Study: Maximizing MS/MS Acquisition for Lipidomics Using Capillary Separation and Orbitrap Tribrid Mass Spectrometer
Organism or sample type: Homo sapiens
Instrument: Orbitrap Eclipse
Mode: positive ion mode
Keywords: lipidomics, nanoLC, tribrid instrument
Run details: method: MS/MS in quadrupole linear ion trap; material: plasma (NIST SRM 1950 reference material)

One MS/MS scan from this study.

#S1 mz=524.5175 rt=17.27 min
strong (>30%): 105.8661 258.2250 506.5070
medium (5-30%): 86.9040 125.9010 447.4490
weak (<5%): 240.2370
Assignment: Likely inorganic or metal-containing ion. Confidence 0.65.
